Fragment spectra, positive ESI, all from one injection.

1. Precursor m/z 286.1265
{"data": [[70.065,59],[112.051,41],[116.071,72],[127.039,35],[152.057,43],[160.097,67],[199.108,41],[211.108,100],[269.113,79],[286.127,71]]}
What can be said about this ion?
Ion formula C11H21NNaO6+; adduct and structure open. This ion alone may not settle the call. Eluted at 21 s.

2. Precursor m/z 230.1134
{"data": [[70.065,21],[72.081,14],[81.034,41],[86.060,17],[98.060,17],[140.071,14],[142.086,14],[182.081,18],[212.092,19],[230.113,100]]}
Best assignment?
Likely formula C9H15N3O4 ([M+H]+, ion C9H16N3O4+). Eluted at 23 s.
Peak assignments: 230.113: precursor | 142.086: C7H12NO2+ (C2H4N2O2 lost) | 140.071: C7H10NO2+ (C2H6N2O2 lost) | 98.060: C5H8NO+ | 86.060: C4H8NO+ | 81.034: C5H5O+ | 72.081: C4H10N+ | 70.065: C4H8N+

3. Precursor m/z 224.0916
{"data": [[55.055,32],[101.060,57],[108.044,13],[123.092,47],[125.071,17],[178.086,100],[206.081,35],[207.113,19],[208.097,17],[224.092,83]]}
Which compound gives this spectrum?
Likely formula C11H13NO4 ([M+H]+, ion C11H14NO4+). Eluted at 25 s.
Peak assignments: 224.092: precursor | 206.081: C11H12NO3+ (H2O lost) | 178.086: C10H12NO2+ (CH2O2 lost) | 108.044: C6H6NO+ | 101.060: C5H9O2+ | 55.055: C4H7+

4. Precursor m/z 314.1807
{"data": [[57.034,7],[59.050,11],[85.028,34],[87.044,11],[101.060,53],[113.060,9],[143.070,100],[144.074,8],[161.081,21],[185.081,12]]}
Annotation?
Likely formula C12H24O8 ([M+NH4]+, ion C12H28NO8+). Eluted at 25 s.
Peak assignments: 185.081: C9H13O4+ | 161.081: C7H13O4+ | 143.070: C7H11O3+ | 113.060: C6H9O2+ | 101.060: C5H9O2+ | 87.044: C4H7O2+ | 85.028: C4H5O2+ | 59.050: C3H7O+ | 57.034: C3H5O+

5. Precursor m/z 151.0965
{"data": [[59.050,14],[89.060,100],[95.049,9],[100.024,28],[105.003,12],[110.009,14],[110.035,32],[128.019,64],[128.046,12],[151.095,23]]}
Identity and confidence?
Likely Triethylene glycol, OCCOCCOCCO (C6H14O4, [M+H]+). Eluted at 26 s.

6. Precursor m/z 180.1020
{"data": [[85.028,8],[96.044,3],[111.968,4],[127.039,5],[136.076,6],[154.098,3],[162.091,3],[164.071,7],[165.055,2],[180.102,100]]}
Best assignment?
Precursor loses H2O to 162.091. Tentative formulas, best first: C10H14NO2+ (62% of fragment height). If right, neutral C10H13NO2, [M+H]+. If C10H14NO2+: fragment formulas: 164.071 C9H10NO2+, 162.091 C10H12NO+, 136.076 C8H10NO+, 96.044 C5H6NO+, 85.028 C4H5O2+. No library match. Eluted at 26 s.

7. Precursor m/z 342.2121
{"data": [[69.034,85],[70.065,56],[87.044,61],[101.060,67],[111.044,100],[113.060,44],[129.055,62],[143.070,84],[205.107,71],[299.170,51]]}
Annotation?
Tentative formulas, best first: C14H32NO8+ (90% of fragment height). If C14H32NO8+: fragment formulas: 299.170 C12H27O8+, 143.070 C7H11O3+, 129.055 C6H9O3+, 113.060 C6H9O2+, 111.044 C6H7O2+, 101.060 C5H9O2+, 87.044 C4H7O2+, 69.034 C4H5O+. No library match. Eluted at 26 s.

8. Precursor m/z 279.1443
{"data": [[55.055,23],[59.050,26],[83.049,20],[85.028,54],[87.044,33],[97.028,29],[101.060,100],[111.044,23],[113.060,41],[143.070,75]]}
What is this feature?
Low-mass fragments fit 143.070 C7H11O3+, 113.060 C6H9O2+, 101.060 C5H9O2+, 87.044 C4H7O2+, 85.028 C4H5O2+, 83.049 C5H7O+, 59.050 C3H7O+, 55.055 C4H7+. Formula: undetermined. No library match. Eluted at 27 s.
